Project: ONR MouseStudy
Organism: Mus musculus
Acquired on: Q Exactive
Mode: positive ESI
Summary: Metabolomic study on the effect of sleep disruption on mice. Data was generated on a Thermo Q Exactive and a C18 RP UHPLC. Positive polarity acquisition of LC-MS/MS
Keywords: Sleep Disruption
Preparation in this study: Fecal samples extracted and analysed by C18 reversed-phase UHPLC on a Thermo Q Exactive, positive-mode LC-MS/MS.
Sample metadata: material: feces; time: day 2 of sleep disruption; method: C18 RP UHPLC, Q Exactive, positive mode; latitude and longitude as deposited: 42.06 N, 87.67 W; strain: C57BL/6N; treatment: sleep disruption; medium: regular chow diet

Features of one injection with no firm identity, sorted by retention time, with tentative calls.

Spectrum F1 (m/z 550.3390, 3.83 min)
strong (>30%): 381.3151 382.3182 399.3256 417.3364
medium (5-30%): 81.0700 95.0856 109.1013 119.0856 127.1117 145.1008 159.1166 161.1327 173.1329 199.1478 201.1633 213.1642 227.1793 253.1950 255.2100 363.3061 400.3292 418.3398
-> Ion C27H52NO8S+, likely [M+NH4]+ of C27H48O8S; structure open.

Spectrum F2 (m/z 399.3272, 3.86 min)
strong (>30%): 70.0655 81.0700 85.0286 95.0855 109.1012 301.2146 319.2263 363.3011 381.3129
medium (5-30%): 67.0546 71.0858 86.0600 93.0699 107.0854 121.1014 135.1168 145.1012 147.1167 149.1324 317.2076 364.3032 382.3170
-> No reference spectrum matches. No formula scored well. Low-mass fragments fit 149.1324 C11H17+, 147.1167 C11H15+, 145.1012 C11H13+, 135.1168 C10H15+, 121.1014 C9H13+, 109.1012 C8H13+, 107.0854 C8H11+, 95.0855 C7H11+, 93.0699 C7H9+, 86.0600 C4H8NO+, 85.0286 C4H5O2+, 81.0700 C6H9+, 71.0858 C5H11+, 70.0655 C4H8N+, 67.0546 C5H7+.

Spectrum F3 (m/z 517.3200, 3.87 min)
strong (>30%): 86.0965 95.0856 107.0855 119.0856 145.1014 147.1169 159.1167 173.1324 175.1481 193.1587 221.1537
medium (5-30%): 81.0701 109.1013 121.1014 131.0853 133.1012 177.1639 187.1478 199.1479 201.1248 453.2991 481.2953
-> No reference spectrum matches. No formula scored well. Low-mass fragments fit 173.1324 C13H17+, 159.1167 C12H15+, 147.1169 C11H15+, 145.1014 C11H13+, 133.1012 C10H13+, 131.0853 C10H11+, 121.1014 C9H13+, 119.0856 C9H11+, 109.1013 C8H13+, 107.0855 C8H11+, 95.0856 C7H11+, 86.0965 C5H12N+, 81.0701 C6H9+.

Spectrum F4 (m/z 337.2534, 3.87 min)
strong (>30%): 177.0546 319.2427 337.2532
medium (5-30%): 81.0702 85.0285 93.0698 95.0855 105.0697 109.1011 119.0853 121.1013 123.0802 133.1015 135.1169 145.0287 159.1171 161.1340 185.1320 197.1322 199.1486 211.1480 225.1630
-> Tentative composition C24H33O+. A better scan would help confirm this.
Peak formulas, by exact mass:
- m/z 337.2532 C24H33O+ (precursor)
- m/z 319.2427 C24H31+
- m/z 225.1630 C17H21+
- m/z 211.1480 C16H19+
- m/z 199.1486 C15H19+
- m/z 197.1322 C15H17+
- m/z 185.1320 C14H17+
- m/z 159.1171 C12H15+
- m/z 135.1169 C10H15+
- m/z 133.1015 C10H13+
- m/z 123.0802 C8H11O+
- m/z 121.1013 C9H13+
- m/z 119.0853 C9H11+
- m/z 109.1011 C8H13+
- m/z 105.0697 C8H9+
- m/z 95.0855 C7H11+
- m/z 93.0698 C7H9+
- m/z 81.0702 C6H9+

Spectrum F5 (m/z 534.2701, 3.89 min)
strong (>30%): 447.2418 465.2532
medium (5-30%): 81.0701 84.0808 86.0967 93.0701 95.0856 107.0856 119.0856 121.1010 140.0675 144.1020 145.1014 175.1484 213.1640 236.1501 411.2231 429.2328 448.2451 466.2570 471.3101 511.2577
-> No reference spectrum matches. Candidate ion formulas, none certain: C28H40NO9+ (87% of fragment height). Low-mass fragments fit 145.1014 C11H13+, 121.1010 C9H13+, 119.0856 C9H11+, 107.0856 C8H11+, 95.0856 C7H11+, 93.0701 C7H9+, 86.0967 C5H12N+, 84.0808 C5H10N+, 81.0701 C6H9+.

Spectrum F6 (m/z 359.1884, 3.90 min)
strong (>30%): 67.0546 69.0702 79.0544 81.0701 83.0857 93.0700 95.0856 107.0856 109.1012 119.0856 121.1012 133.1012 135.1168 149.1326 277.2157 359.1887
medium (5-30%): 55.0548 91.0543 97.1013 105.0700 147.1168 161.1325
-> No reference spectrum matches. Candidate ion formulas, none certain: C18H31O5S+ (100% of fragment height). Low-mass fragments fit 161.1325 C12H17+, 149.1326 C11H17+, 147.1168 C11H15+, 135.1168 C10H15+, 133.1012 C10H13+, 121.1012 C9H13+, 119.0856 C9H11+, 109.1012 C8H13+, 107.0856 C8H11+, 105.0700 C8H9+, 97.1013 C7H13+, 95.0856 C7H11+, 93.0700 C7H9+, 91.0543 C7H7+, 83.0857 C6H11+, 81.0701 C6H9+, 79.0544 C6H7+, 69.0702 C5H9+, 67.0546 C5H7+, 55.0548 C4H7+.

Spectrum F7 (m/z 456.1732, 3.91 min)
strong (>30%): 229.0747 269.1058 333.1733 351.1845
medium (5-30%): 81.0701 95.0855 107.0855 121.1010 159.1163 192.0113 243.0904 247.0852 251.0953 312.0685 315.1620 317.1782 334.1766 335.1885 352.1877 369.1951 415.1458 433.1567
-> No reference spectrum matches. No formula scored well. Low-mass fragments fit 159.1163 C12H15+, 121.1010 C9H13+, 107.0855 C8H11+, 95.0855 C7H11+, 81.0701 C6H9+.

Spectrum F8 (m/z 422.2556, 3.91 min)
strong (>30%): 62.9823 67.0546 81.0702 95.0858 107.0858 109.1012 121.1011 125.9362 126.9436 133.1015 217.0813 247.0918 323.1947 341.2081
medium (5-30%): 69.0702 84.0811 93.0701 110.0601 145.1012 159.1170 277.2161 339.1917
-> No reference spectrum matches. No formula scored well. Low-mass fragments fit 159.1170 C12H15+, 145.1012 C11H13+, 133.1015 C10H13+, 121.1011 C9H13+, 109.1012 C8H13+, 107.0858 C8H11+, 95.0858 C7H11+, 93.0701 C7H9+, 84.0811 C5H10N+, 81.0702 C6H9+, 69.0702 C5H9+, 67.0546 C5H7+.

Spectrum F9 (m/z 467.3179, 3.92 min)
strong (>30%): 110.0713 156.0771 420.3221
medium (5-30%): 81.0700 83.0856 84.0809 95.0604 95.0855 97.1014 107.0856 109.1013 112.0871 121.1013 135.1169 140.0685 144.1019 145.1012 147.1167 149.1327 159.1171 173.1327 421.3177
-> Tentative composition C30H43O4+. A better scan would help confirm this.
Peak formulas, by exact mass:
- m/z 173.1327 C13H17+
- m/z 159.1171 C12H15+
- m/z 149.1327 C11H17+
- m/z 147.1167 C11H15+
- m/z 145.1012 C11H13+
- m/z 135.1169 C10H15+
- m/z 121.1013 C9H13+
- m/z 109.1013 C8H13+
- m/z 107.0856 C8H11+
- m/z 97.1014 C7H13+
- m/z 95.0855 C7H11+
- m/z 83.0856 C6H11+
- m/z 81.0700 C6H9+

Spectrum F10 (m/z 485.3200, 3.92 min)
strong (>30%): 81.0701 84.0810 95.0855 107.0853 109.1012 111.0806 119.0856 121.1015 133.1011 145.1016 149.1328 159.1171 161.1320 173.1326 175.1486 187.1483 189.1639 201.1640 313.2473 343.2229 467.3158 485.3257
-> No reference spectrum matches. No formula scored well. Low-mass fragments fit 173.1326 C13H17+, 161.1320 C12H17+, 159.1171 C12H15+, 149.1328 C11H17+, 145.1016 C11H13+, 133.1011 C10H13+, 121.1015 C9H13+, 119.0856 C9H11+, 109.1012 C8H13+, 107.0853 C8H11+, 95.0855 C7H11+, 84.0810 C5H10N+, 81.0701 C6H9+.

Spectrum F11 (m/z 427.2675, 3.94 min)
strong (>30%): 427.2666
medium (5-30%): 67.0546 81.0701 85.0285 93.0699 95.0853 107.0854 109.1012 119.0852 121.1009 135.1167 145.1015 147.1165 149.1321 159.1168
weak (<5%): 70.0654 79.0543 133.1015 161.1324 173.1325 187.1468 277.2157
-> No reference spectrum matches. No formula scored well. Low-mass fragments fit 173.1325 C13H17+, 161.1324 C12H17+, 159.1168 C12H15+, 149.1321 C11H17+, 147.1165 C11H15+, 145.1015 C11H13+, 135.1167 C10H15+, 133.1015 C10H13+, 121.1009 C9H13+, 119.0852 C9H11+, 109.1012 C8H13+, 107.0854 C8H11+, 95.0853 C7H11+, 93.0699 C7H9+, 85.0285 C4H5O2+, 81.0701 C6H9+, 79.0543 C6H7+, 70.0654 C4H8N+, 67.0546 C5H7+.

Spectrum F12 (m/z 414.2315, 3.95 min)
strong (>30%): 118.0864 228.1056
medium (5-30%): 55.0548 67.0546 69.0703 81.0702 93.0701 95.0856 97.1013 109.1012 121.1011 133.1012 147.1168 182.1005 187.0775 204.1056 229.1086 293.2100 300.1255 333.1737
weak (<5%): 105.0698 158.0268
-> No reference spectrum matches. Candidate ion formulas, none certain: C21H36NO5S+ (100% of fragment height). Low-mass fragments fit 147.1168 C11H15+, 133.1012 C10H13+, 121.1011 C9H13+, 118.0864 C5H12NO2+, 109.1012 C8H13+, 97.1013 C7H13+, 95.0856 C7H11+, 93.0701 C7H9+, 81.0702 C6H9+, 69.0703 C5H9+, 67.0546 C5H7+, 55.0548 C4H7+.

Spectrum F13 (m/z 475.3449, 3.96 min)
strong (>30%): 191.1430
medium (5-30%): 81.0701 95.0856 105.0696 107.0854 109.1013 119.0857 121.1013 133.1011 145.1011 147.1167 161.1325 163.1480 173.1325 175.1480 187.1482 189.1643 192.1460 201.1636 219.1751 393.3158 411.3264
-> Ion C29H47O5+, likely [M+H]+ of C29H46O5; structure open. Likely class: Prenol lipids.
Peak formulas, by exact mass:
- m/z 411.3264 C28H43O2+
- m/z 393.3158 C28H41O+
- m/z 219.1751 C15H23O+
- m/z 201.1636 C15H21+
- m/z 191.1430 C13H19O+
- m/z 189.1643 C14H21+
- m/z 187.1482 C14H19+
- m/z 175.1480 C13H19+
- m/z 173.1325 C13H17+
- m/z 163.1480 C12H19+
- m/z 161.1325 C12H17+
- m/z 147.1167 C11H15+
- m/z 145.1011 C11H13+
- m/z 133.1011 C10H13+
- m/z 121.1013 C9H13+
- m/z 119.0857 C9H11+
- m/z 109.1013 C8H13+
- m/z 107.0854 C8H11+
- m/z 105.0696 C8H9+
- m/z 95.0856 C7H11+
- m/z 81.0701 C6H9+

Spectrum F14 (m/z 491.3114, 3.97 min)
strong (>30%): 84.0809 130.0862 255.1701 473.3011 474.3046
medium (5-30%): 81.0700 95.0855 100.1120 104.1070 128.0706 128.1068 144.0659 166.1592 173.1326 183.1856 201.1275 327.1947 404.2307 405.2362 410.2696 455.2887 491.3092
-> Tentative composition C27H43N2O6+.
Peak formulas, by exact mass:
- m/z 491.3092 C27H43N2O6+ (precursor)
- m/z 473.3011 C27H41N2O5+
- m/z 455.2887 C27H39N2O4+
- m/z 410.2696 C26H36NO3+
- m/z 405.2362 C22H33N2O5+
- m/z 327.1947 C21H27O3+
- m/z 255.1701 C13H23N2O3+
- m/z 201.1275 C14H17O+
- m/z 183.1856 C11H23N2+
- m/z 173.1326 C13H17+
- m/z 166.1592 C11H20N+
- m/z 144.0659 C6H10NO3+
- m/z 130.0862 C6H12NO2+
- m/z 128.1068 C7H14NO+
- m/z 128.0706 C6H10NO2+
- m/z 104.1070 C5H14NO+
- m/z 100.1120 C6H14N+
- m/z 95.0855 C7H11+
- m/z 84.0809 C5H10N+
- m/z 81.0700 C6H9+

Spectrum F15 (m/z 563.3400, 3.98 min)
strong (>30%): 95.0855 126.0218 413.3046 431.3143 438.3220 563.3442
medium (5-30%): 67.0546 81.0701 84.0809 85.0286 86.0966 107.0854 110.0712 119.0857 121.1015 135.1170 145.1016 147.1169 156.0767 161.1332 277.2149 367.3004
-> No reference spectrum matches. No formula scored well. Low-mass fragments fit 161.1332 C12H17+, 147.1169 C11H15+, 145.1016 C11H13+, 135.1170 C10H15+, 121.1015 C9H13+, 119.0857 C9H11+, 107.0854 C8H11+, 95.0855 C7H11+, 86.0966 C5H12N+, 85.0286 C4H5O2+, 84.0809 C5H10N+, 81.0701 C6H9+, 67.0546 C5H7+.

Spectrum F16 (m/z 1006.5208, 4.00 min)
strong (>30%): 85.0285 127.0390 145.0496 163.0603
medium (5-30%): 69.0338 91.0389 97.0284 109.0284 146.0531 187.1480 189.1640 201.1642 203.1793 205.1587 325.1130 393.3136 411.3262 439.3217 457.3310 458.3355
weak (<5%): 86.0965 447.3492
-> Tentatively CC1(C)CCC2(C(=O)OC3OC(CO)C(O)C(O)C3O)CCC3(C)C(=CCC4C5(C)CC(O)C(OC6OC(COC7OC(CO)C(O)C(O)C7O)C(O)C(O)C6O)C(C)(C(=O)O)C5CCC43C)C2C1 or a related isomer (C48H76O21, [M+NH4]+).
Peak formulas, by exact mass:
- m/z 457.3310 C29H45O4+
- m/z 439.3217 C29H43O3+
- m/z 411.3262 C28H43O2+
- m/z 393.3136 C28H41O+
- m/z 325.1130 C12H21O10+
- m/z 205.1587 C14H21O+
- m/z 203.1793 C15H23+
- m/z 201.1642 C15H21+
- m/z 189.1640 C14H21+
- m/z 187.1480 C14H19+
- m/z 163.0603 C6H11O5+
- m/z 145.0496 C6H9O4+
- m/z 127.0390 C6H7O3+
- m/z 109.0284 C6H5O2+
- m/z 97.0284 C5H5O2+
- m/z 91.0389 C3H7O3+
- m/z 85.0285 C4H5O2+
- m/z 69.0338 C4H5O+

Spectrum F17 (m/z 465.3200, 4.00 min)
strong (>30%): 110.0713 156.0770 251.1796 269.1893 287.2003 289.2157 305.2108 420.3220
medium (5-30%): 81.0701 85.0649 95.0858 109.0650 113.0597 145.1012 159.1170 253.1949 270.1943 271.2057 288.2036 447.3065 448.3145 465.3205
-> Ion C27H45O6+, likely [M+H]+ of C27H44O6; structure open.
Peak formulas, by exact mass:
- m/z 465.3205 C27H45O6+ (precursor)
- m/z 420.3220 C26H44O4+•
- m/z 305.2108 C19H29O3+
- m/z 289.2157 C19H29O2+
- m/z 287.2003 C19H27O2+
- m/z 271.2057 C19H27O+
- m/z 253.1949 C19H25+
- m/z 251.1796 C19H23+
- m/z 159.1170 C12H15+
- m/z 145.1012 C11H13+
- m/z 113.0597 C6H9O2+
- m/z 109.0650 C7H9O+
- m/z 95.0858 C7H11+
- m/z 85.0649 C5H9O+
- m/z 81.0701 C6H9+
Candidates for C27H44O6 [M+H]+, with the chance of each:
- atroviolacegenin, CC1C2C(CC3C4CC(O)C5CC(O)C(O)CC5(C)C4CCC32C)OC12CCC(CO)CO2, p=10%
- none of these, p=90%

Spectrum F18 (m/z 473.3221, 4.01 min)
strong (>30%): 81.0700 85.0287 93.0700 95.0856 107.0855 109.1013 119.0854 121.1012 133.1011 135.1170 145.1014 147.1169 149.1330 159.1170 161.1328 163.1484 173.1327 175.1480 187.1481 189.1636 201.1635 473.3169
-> Tentative composition C29H45O5+. A better scan would help confirm this.
Peak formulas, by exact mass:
- m/z 201.1635 C15H21+
- m/z 189.1636 C14H21+
- m/z 187.1481 C14H19+
- m/z 175.1480 C13H19+
- m/z 173.1327 C13H17+
- m/z 163.1484 C12H19+
- m/z 161.1328 C12H17+
- m/z 159.1170 C12H15+
- m/z 149.1330 C11H17+
- m/z 147.1169 C11H15+
- m/z 145.1014 C11H13+
- m/z 135.1170 C10H15+
- m/z 133.1011 C10H13+
- m/z 121.1012 C9H13+
- m/z 119.0854 C9H11+
- m/z 109.1013 C8H13+
- m/z 107.0855 C8H11+
- m/z 95.0856 C7H11+
- m/z 93.0700 C7H9+
- m/z 85.0287 C4H5O2+
- m/z 81.0700 C6H9+

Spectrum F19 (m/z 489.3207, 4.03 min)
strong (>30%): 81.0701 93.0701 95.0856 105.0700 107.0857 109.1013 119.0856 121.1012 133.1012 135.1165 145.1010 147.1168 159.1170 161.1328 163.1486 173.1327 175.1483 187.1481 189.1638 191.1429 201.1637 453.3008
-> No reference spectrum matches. No formula scored well. Precursor loses 2 H2O to 453.3008. Low-mass fragments fit 173.1327 C13H17+, 163.1486 C12H19+, 161.1328 C12H17+, 159.1170 C12H15+, 147.1168 C11H15+, 145.1010 C11H13+, 135.1165 C10H15+, 133.1012 C10H13+, 121.1012 C9H13+, 119.0856 C9H11+, 109.1013 C8H13+, 107.0857 C8H11+, 105.0700 C8H9+, 95.0856 C7H11+, 93.0701 C7H9+, 81.0701 C6H9+.

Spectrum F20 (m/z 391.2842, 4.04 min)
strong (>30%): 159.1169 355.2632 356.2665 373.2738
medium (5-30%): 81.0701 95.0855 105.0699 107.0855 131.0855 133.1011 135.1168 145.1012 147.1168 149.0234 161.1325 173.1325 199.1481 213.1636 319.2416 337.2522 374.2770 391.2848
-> [M+H-H2O]+ of C24H40O5; probably cholic acid, CC(CCC(=O)O)C1CCC2C3C(O)CC4CC(O)CCC4(C)C3CC(O)C12C or a near isomer.
Peak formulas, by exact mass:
- m/z 391.2848 C24H39O4+ (precursor)
- m/z 373.2738 C24H37O3+
- m/z 355.2632 C24H35O2+
- m/z 337.2522 C24H33O+
- m/z 319.2416 C24H31+
- m/z 213.1636 C16H21+
- m/z 199.1481 C15H19+
- m/z 173.1325 C13H17+
- m/z 161.1325 C12H17+
- m/z 159.1169 C12H15+
- m/z 149.0234 C8H5O3+
- m/z 147.1168 C11H15+
- m/z 145.1012 C11H13+
- m/z 135.1168 C10H15+
- m/z 133.1011 C10H13+
- m/z 131.0855 C10H11+
- m/z 107.0855 C8H11+
- m/z 105.0699 C8H9+
- m/z 95.0855 C7H11+
- m/z 81.0701 C6H9+
Candidates, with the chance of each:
- cholic acid, CC(CCC(=O)O)C1CCC2C3C(O)CC4CC(O)CCC4(C)C3CC(O)C12C as [M+H-H2O]+, p=35%
- CC(CCC(=O)O)C1CCC2C3CCC4CC(O)CCC4(C)C34OC4CC12C as [M+H]+, p=4%
- 3beta-Hydroxy-11-oxo-5beta-cholan-24-oic Acid, CC(CCC(=O)O)C1CCC2C3CCC4CC(O)CCC4(C)C3C(=O)CC12C as [M+H]+, p=4%
- CC(CCC(=O)O)C1CCC2C3C(O)CC4CC(O)CCC4(C)C3C(O)CC12C as [M+H-H2O]+, p=4%
- 3alpha,12alpha,15alpha-Trihydroxy-5beta-cholan-24-oic Acid, CC(CCC(=O)O)C1CC(O)C2C3CCC4CC(O)CCC4(C)C3CC(O)C12C as [M+H-H2O]+, p=4%
- none of these, p=49%

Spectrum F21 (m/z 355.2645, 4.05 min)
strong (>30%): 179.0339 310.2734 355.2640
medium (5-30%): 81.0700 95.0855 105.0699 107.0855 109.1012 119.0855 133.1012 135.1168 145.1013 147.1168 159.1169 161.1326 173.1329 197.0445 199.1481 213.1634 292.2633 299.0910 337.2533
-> Ion formula C24H35O2+; adduct and structure open. Likely class: Steroids and steroid derivatives. May be an in-source fragment.
Peak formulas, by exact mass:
- m/z 355.2640 C24H35O2+ (precursor)
- m/z 337.2533 C24H33O+
- m/z 213.1634 C16H21+
- m/z 199.1481 C15H19+
- m/z 173.1329 C13H17+
- m/z 161.1326 C12H17+
- m/z 159.1169 C12H15+
- m/z 147.1168 C11H15+
- m/z 145.1013 C11H13+
- m/z 135.1168 C10H15+
- m/z 133.1012 C10H13+
- m/z 119.0855 C9H11+
- m/z 109.1012 C8H13+
- m/z 107.0855 C8H11+
- m/z 105.0699 C8H9+
- m/z 95.0855 C7H11+
- m/z 81.0700 C6H9+

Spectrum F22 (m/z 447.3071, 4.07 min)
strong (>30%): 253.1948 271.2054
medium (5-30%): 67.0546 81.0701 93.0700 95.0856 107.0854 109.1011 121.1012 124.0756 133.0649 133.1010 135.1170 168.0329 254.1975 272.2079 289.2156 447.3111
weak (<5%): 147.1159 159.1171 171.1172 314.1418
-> Ion C27H43O5+, likely [M+H]+ of C27H42O5; structure open. Likely class: Steroids and steroid derivatives.
Peak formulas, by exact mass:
- m/z 447.3111 C27H43O5+ (precursor)
- m/z 289.2156 C19H29O2+
- m/z 271.2054 C19H27O+
- m/z 253.1948 C19H25+
- m/z 171.1172 C13H15+
- m/z 159.1171 C12H15+
- m/z 147.1159 C11H15+
- m/z 135.1170 C10H15+
- m/z 133.1010 C10H13+
- m/z 133.0649 C9H9O+
- m/z 121.1012 C9H13+
- m/z 109.1011 C8H13+
- m/z 107.0854 C8H11+
- m/z 95.0856 C7H11+
- m/z 93.0700 C7H9+
- m/z 81.0701 C6H9+
- m/z 67.0546 C5H7+
